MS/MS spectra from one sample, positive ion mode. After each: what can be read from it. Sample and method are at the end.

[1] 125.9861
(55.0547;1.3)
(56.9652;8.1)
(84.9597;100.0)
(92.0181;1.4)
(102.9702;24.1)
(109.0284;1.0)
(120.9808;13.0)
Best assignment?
Likely calcium adduct ion: CaC3H4NO2+. Elutes at 3.7 min.

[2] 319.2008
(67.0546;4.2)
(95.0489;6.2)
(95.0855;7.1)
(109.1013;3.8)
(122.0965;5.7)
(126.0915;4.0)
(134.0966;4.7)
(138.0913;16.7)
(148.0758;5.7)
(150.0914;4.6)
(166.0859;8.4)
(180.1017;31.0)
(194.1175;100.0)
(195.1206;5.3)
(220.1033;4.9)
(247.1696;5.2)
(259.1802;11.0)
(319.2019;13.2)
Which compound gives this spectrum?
Losses from the precursor: C2H4O2 to 259.1802. Formula candidates: C18H27N2O3+, score 0.60. Top candidate: [M+H]+ of C18H26N2O3. Under C18H27N2O3+: fragment formulas: 259.1802 C16H23N2O+, 247.1696 C16H23O2+, 194.1175 C11H16NO2+, 180.1017 C10H14NO2+, 166.0859 C9H12NO2+, 150.0914 C9H12NO+, 148.0758 C9H10NO+, 138.0913 C8H12NO+, 134.0966 C9H12N+, 126.0915 C7H12NO+, 122.0965 C8H12N+, 95.0855 C7H11+, 95.0489 C6H7O+, 67.0546 C5H7+. Elutes at 3.7 min.

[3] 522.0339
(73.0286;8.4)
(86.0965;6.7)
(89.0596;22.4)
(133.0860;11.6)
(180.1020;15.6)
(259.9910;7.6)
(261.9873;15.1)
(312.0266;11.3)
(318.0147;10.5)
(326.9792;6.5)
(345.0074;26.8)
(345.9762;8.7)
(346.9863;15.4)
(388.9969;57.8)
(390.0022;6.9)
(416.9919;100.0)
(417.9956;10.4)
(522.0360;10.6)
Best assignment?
By mass alone: 133.0860 C6H13O3+, 89.0596 C4H9O2+, 86.0965 C5H12N+, 73.0286 C3H5O2+. Formula candidates: C21H16NO13S+, score 0.08. Elutes at 3.7 min.

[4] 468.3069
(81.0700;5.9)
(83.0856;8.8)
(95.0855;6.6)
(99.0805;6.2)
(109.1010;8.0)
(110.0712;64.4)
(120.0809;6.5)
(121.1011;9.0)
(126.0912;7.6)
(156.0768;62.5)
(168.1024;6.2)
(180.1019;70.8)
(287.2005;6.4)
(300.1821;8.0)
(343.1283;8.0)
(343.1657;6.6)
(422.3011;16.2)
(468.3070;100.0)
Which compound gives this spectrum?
Tentative composition C24H42N3O6+. Elutes at 3.8 min.
Annotated peaks: 81.0700: C6H9+; 83.0856: C6H11+; 95.0855: C7H11+; 99.0805: C6H11O+; 109.1010: C8H13+; 110.0712: C5H8N3+; 120.0809: C8H10N+; 121.1011: C9H13+; 126.0912: C7H12NO+; 156.0768: C6H10N3O2+; 168.1024: C9H14NO2+; 180.1019: C10H14NO2+; 287.2005: C19H27O2+ loss of C5H15N3O4; 422.3011: C23H40N3O4+ loss of CH2O2; 468.3070: C24H42N3O6+ precursor

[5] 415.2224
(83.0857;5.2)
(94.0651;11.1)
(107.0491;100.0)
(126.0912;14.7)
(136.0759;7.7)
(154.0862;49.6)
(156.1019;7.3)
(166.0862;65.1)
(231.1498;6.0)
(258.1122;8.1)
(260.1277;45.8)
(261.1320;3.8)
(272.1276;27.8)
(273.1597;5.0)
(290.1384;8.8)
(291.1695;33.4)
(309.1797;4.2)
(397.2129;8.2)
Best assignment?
Likely formula C23H30N2O5 ([M+H]+, ion C23H31N2O5+). Elutes at 3.8 min.
Annotated peaks: 83.0857: C6H11+; 94.0651: C6H8N+; 107.0491: C7H7O+; 126.0912: C7H12NO+; 136.0759: C8H10NO+; 154.0862: C8H12NO2+; 156.1019: C8H14NO2+; 166.0862: C9H12NO2+; 231.1498: C14H19N2O+ loss of C9H12O4; 258.1122: C15H16NO3+ loss of C8H15NO2; 260.1277: C15H18NO3+ loss of C8H13NO2; 272.1276: C16H18NO3+ loss of C7H13NO2; 273.1597: C16H21N2O2+ loss of C7H10O3; 290.1384: C16H20NO4+ loss of C7H11NO; 291.1695: C16H23N2O3+ loss of C7H8O2; 309.1797: C16H25N2O4+ loss of C7H6O; 397.2129: C23H29N2O4+ loss of H2O

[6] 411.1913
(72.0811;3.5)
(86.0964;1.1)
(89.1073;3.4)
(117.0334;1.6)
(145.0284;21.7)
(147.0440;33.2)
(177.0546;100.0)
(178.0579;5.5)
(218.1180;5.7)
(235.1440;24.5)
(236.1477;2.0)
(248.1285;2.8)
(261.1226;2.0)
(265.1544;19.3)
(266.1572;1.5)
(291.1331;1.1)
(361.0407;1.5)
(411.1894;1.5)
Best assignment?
Likely COc1cc(C=CC(=O)NCCCCNC(=O)C=Cc2ccc(O)cc2)ccc1O (C23H26N2O5, [M+H]+). Elutes at 3.8 min.
Annotated peaks: 145.0284: C9H5O2+; 147.0440: C9H7O2+ coumaroyl acylium; 177.0546: C10H9O3+ feruloyl acylium; 218.1180: C13H16NO2+ loss of C10H11NO3; 235.1440: C13H19N2O2+ loss of C10H8O3; 265.1544: C14H21N2O3+ loss of C9H6O2; 411.1894: C23H27N2O5+ precursor
Ranked candidates for C23H26N2O5 [M+H]+: COc1cc(C=CC(=O)NCCCCNC(=O)C=Cc2ccc(O)cc2)ccc1O: 73%; Coumaroyl feruloylputrescine, COc1cc(C=CC(=O)N(CCCCN)C(=O)C=Cc2ccc(O)cc2)ccc1O: 4%; not listed: 23%

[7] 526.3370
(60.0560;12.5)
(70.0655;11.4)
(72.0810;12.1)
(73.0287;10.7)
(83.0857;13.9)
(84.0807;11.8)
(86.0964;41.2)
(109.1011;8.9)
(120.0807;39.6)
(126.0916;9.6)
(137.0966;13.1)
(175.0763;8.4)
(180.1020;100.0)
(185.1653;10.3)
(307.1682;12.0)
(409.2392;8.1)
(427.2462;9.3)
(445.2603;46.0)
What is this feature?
By mass alone: 137.0966 C9H13O+, 126.0916 C7H12NO+, 120.0807 C8H10N+, 109.1011 C8H13+, 86.0964 C5H12N+, 84.0807 C5H10N+, 83.0857 C6H11+, 73.0287 C3H5O2+, 72.0810 C4H10N+, 70.0655 C4H8N+. Elutes at 3.8 min.

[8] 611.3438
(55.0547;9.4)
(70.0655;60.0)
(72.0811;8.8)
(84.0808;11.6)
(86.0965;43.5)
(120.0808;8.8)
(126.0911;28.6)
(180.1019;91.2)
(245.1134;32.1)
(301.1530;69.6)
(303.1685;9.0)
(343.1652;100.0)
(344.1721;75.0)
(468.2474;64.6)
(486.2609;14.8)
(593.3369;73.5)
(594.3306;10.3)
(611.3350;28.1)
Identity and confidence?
Tentative composition C33H47N4O7+. Elutes at 3.8 min.
Annotated peaks: 55.0547: C4H7+; 70.0655: C4H8N+; 72.0811: C4H10N+; 84.0808: C5H10N+; 86.0965: C5H12N+; 120.0808: C8H10N+; 126.0911: C7H12NO+; 180.1019: C10H14NO2+; 245.1134: C10H17N2O5+; 301.1530: C14H23NO6+•; 343.1652: C19H23N2O4+; 344.1721: C16H26NO7+; 468.2474: C26H34N3O5+ loss of C7H13NO2; 486.2609: C26H36N3O6+ loss of C7H11NO

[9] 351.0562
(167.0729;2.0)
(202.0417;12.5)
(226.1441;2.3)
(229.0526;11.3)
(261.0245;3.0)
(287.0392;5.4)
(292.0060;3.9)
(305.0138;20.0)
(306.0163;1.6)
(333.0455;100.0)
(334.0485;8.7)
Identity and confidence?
Losses from the precursor: H2O to 333.0455, C2H6O to 305.0138. Formula candidates: C16H16ClN2O3S+, score 0.50. Elutes at 3.8 min.

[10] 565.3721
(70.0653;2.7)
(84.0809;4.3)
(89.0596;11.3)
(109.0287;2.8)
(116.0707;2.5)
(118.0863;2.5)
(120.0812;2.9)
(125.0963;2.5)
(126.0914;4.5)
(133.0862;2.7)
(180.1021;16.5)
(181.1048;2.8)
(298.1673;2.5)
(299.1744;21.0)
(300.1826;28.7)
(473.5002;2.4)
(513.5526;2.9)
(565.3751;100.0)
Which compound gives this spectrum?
By mass alone: 133.0862 C6H13O3+, 126.0914 C7H12NO+, 125.0963 C8H13O+, 120.0812 C8H10N+, 118.0863 C5H12NO2+, 116.0707 C5H10NO2+, 109.0287 C6H5O2+, 89.0596 C4H9O2+, 84.0809 C5H10N+, 70.0653 C4H8N+. Elutes at 3.9 min.

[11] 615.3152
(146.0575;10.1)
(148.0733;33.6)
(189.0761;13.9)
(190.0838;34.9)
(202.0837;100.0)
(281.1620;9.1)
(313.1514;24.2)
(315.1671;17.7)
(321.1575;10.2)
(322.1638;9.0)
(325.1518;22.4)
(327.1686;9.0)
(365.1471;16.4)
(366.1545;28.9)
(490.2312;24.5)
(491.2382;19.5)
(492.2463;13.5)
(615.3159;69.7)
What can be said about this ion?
Tentatively Urobilinogen, CCC1=C(C)C(Cc2[nH]c(Cc3[nH]c(CC4NC(=O)C(C)=C4CC)c(C)c3CCC(=O)O)c(CCC(=O)O)c2C)NC1=O (C33H44N4O6, [M+Na]+). Elutes at 3.9 min.
Annotated peaks: 146.0575: C7H9NNaO+; 148.0733: C7H11NNaO+; 190.0838: C9H13NNaO2+; 202.0837: C10H13NNaO2+; 321.1575: C18H22N2NaO2+; 327.1686: C17H24N2NaO3+; 492.2463: C26H35N3NaO5+ loss of C7H9NO; 615.3159: C33H44N4NaO6+ precursor
Ranked candidates for C33H44N4O6 [M+Na]+: Urobilinogen, CCC1=C(C)C(Cc2[nH]c(Cc3[nH]c(CC4NC(=O)C(C)=C4CC)c(C)c3CCC(=O)O)c(CCC(=O)O)c2C)NC1=O: 64%; CCC1=C(C)C(Cc2[nH]c(Cc3[nH]c(CC4NC(=O)C(CC)=C4C)c(C)c3CCC(=O)O)c(CCC(=O)O)c2C)NC1=O: 4%; not listed: 32%

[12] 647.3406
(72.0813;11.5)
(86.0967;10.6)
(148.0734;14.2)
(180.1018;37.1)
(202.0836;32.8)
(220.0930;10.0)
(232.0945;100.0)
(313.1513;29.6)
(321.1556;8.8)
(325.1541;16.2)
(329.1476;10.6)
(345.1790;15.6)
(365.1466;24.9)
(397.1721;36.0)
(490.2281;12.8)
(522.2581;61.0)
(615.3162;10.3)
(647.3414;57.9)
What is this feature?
Likely formula C34H48N4O7 ([M+Na]+, ion C34H48N4NaO7+). Elutes at 3.9 min.
Annotated peaks: 72.0813: C4H10N+; 86.0967: C5H12N+; 148.0734: C7H11NNaO+; 180.1018: C10H14NO2+; 202.0836: C10H13NNaO2+; 220.0930: C7H14N3O5+; 232.0945: C11H15NNaO3+; 321.1556: C15H21N4O4+; 325.1541: C19H21N2O3+; 329.1476: C16H22N2NaO4+; 345.1790: C17H26N2NaO4+; 615.3162: C33H44N4NaO6+ loss of CH4O; 647.3414: C34H48N4NaO7+ precursor

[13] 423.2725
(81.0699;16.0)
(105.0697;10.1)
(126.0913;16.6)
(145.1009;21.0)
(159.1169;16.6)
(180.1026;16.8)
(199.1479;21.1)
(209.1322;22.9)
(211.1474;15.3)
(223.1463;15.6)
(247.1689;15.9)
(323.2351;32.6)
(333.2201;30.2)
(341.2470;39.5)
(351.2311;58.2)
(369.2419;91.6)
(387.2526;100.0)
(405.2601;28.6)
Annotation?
Likely formula C24H38O6 ([M+H]+, ion C24H39O6+). Elutes at 3.9 min.
Annotated peaks: 81.0699: C6H9+; 105.0697: C8H9+; 145.1009: C11H13+; 159.1169: C12H15+; 199.1479: C15H19+; 209.1322: C16H17+; 211.1474: C16H19+; 247.1689: C16H23O2+ loss of C8H16O4; 333.2201: C24H29O+ loss of H10O5; 341.2470: C23H33O2+ loss of CH6O4; 351.2311: C24H31O2+ loss of H8O4; 369.2419: C24H33O3+ loss of 3 H2O; 387.2526: C24H35O4+ loss of 2 H2O
Ranked candidates for C24H38O6 [M+H]+: CC(CCC(=O)O)C1CCC2C3C(O)CC4CC(O)CCC4(C)C3C(=O)C(O)C12C: 16%; CC(CCC(=O)O)C1CCC2C3C(=O)C(O)C4CC(O)CCC4(C)C3CC(O)C12C: 13%; not listed: 71%

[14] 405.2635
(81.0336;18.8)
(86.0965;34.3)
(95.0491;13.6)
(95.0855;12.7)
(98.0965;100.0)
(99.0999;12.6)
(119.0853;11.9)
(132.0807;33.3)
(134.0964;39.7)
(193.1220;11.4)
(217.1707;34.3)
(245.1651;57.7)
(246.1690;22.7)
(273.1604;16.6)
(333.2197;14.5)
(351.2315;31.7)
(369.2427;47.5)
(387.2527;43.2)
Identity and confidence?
Losses from the precursor: H2O to 387.2527, 2 H2O to 369.2427, 3 H2O to 351.2315. By mass alone: 134.0964 C9H12N+, 132.0807 C9H10N+, 119.0853 C9H11+, 98.0965 C6H12N+, 95.0855 C7H11+, 95.0491 C6H7O+, 86.0965 C5H12N+, 81.0336 C5H5O+. Elutes at 4.0 min.

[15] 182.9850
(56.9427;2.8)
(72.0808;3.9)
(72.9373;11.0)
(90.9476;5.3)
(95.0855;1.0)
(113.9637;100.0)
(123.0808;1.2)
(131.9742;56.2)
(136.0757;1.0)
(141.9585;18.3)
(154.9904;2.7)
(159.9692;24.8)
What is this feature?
Likely inorganic or metal-containing ion. Elutes at 4.0 min.

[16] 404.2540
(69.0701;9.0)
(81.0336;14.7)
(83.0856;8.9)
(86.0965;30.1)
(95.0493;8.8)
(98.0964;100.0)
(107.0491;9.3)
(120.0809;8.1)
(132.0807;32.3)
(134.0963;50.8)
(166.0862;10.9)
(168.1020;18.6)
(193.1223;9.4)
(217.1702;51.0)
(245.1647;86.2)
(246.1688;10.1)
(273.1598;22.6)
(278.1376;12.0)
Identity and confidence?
Formula candidates: C22H34N3O4+, score 0.58. Top candidate: [M+H]+ of C22H33N3O4. Under C22H34N3O4+: assigned ions: 278.1376 C15H20NO4+, 273.1598 C16H21N2O2+, 245.1647 C15H21N2O+, 217.1702 C14H21N2+, 193.1223 C12H17O2+, 168.1020 C9H14NO2+, 166.0862 C9H12NO2+, 134.0963 C9H12N+, 132.0807 C9H10N+, 120.0809 C8H10N+, 107.0491 C7H7O+, 98.0964 C6H12N+, 95.0493 C6H7O+, 86.0965 C5H12N+, 83.0856 C6H11+, 81.0336 C5H5O+, 69.0701 C5H9+. Elutes at 4.0 min.

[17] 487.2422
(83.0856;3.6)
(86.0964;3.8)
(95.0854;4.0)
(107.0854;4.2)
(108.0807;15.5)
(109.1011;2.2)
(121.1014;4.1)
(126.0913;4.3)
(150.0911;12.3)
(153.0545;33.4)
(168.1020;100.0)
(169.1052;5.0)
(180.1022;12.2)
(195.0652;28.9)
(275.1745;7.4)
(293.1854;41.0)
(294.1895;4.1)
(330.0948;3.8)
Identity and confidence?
By mass alone: 153.0545 C8H9O3+, 108.0807 C7H10N+. Formula candidates: C26H35N2O7+, score 0.17. Elutes at 4.0 min.

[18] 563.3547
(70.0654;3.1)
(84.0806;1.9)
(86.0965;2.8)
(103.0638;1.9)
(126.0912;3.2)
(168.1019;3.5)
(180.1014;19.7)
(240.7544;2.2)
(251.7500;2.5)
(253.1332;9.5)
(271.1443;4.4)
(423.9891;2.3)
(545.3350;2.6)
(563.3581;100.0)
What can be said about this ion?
By mass alone: 86.0965 C5H12N+, 84.0806 C5H10N+, 70.0654 C4H8N+. Formula candidates: C27H51N2O10+, score 0.10. Elutes at 4.0 min.

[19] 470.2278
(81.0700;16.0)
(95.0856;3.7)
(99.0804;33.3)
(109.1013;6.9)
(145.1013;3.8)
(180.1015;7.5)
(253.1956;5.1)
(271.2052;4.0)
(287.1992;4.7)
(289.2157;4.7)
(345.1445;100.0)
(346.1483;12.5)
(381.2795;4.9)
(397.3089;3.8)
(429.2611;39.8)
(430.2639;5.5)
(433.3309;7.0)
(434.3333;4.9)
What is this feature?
By mass alone: 109.1013 C8H13+, 99.0804 C6H11O+, 81.0700 C6H9+. Elutes at 4.0 min.

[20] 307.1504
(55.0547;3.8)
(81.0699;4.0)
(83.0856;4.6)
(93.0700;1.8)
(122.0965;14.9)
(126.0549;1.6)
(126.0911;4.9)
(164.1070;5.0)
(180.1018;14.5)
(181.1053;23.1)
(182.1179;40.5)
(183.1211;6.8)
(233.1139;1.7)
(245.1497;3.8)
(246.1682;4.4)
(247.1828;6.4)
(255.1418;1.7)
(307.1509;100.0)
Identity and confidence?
Ion formula C15H24NaO5+; adduct and structure open. Another ion of the same compound would help confirm this. Elutes at 4.0 min.

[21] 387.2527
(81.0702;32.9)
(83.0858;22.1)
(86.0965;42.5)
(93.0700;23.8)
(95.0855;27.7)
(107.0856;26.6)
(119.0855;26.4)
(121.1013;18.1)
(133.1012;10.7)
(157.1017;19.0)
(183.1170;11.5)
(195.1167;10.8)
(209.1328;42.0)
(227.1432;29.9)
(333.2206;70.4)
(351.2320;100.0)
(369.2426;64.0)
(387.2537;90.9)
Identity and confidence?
Losses from the precursor: H2O to 369.2426, 2 H2O to 351.2320, 3 H2O to 333.2206. By mass alone: 157.1017 C12H13+, 133.1012 C10H13+, 121.1013 C9H13+, 119.0855 C9H11+, 107.0856 C8H11+, 95.0855 C7H11+, 93.0700 C7H9+, 86.0965 C5H12N+, 83.0858 C6H11+, 81.0702 C6H9+. Elutes at 4.1 min.

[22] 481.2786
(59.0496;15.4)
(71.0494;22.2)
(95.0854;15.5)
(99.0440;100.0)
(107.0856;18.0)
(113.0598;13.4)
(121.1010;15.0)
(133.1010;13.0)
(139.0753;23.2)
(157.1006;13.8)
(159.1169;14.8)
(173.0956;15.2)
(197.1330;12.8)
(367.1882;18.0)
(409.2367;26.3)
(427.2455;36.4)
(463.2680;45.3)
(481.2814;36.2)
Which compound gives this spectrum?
Likely formula C26H40O8 ([M+H]+, ion C26H41O8+). Elutes at 4.1 min.
Annotated peaks: 59.0496: C3H7O+; 71.0494: C4H7O+; 95.0854: C7H11+; 99.0440: C5H7O2+; 107.0856: C8H11+; 113.0598: C6H9O2+; 121.1010: C9H13+; 133.1010: C10H13+; 139.0753: C8H11O2+; 157.1006: C12H13+; 159.1169: C12H15+; 173.0956: C12H13O+; 197.1330: C15H17+; 409.2367: C26H33O4+ loss of H8O4; 463.2680: C26H39O7+ loss of H2O; 481.2814: C26H41O8+ precursor

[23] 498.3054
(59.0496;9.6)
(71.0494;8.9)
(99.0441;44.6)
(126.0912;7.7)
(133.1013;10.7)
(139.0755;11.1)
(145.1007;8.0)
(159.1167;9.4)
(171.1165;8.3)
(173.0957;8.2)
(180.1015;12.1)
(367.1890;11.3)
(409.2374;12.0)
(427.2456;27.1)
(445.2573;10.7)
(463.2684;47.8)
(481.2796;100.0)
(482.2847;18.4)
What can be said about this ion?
Likely formula C26H40O8 ([M+NH4]+, ion C26H44NO8+). Elutes at 4.1 min.
Annotated peaks: 59.0496: C3H7O+; 71.0494: C4H7O+; 99.0441: C5H7O2+; 133.1013: C10H13+; 139.0755: C8H11O2+; 145.1007: C11H13+; 159.1167: C12H15+; 171.1165: C13H15+; 173.0957: C12H13O+; 180.1015: C10H14NO2+; 367.1890: C23H27O4+ loss of C3H17NO4; 409.2374: C26H33O4+ loss of H11NO4; 445.2573: C26H37O6+ loss of 2 H2O + NH3; 463.2684: C26H39O7+ loss of H2O + NH3; 481.2796: C26H41O8+ loss of NH3

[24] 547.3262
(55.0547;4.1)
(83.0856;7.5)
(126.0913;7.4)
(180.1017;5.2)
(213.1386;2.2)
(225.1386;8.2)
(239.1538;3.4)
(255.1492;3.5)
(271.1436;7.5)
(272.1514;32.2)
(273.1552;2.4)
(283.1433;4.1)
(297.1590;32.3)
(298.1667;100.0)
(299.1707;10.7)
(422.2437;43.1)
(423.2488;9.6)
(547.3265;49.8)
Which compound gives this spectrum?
Tentative composition C32H43N4O4+. This scan alone may not settle the call. Elutes at 4.1 min.
Annotated peaks: 55.0547: C4H7+; 83.0856: C6H11+; 126.0913: C7H12NO+; 180.1017: C10H14NO2+; 225.1386: C15H17N2+; 271.1436: C16H19N2O2+; 272.1514: C16H20N2O2+•; 283.1433: C17H19N2O2+; 297.1590: C18H21N2O2+; 298.1667: C18H22N2O2+•; 422.2437: C25H32N3O3+ loss of C7H11NO; 547.3265: C32H43N4O4+ precursor

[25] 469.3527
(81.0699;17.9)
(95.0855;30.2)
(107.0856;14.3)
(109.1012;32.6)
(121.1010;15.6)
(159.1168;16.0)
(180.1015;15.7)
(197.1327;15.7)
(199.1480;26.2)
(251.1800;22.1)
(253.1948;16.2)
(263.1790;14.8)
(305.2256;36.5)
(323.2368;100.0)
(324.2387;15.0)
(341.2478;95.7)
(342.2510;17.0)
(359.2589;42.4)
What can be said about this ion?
Likely formula C27H48O6 ([M+H]+, ion C27H49O6+). This scan alone may not settle the call. Elutes at 4.1 min.
Annotated peaks: 81.0699: C6H9+; 95.0855: C7H11+; 107.0856: C8H11+; 109.1012: C8H13+; 121.1010: C9H13+; 159.1168: C12H15+; 197.1327: C15H17+; 199.1480: C15H19+; 251.1800: C19H23+; 253.1948: C19H25+

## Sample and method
Organism: Homo sapiens
MS platform: Q Exactive
Material: stool
Treatment: stored dry (no buffer)
Method: C18 RP UHPLC positive, Q Exactive
Study: Neurogerm Core buffer-stored samples.
Tags: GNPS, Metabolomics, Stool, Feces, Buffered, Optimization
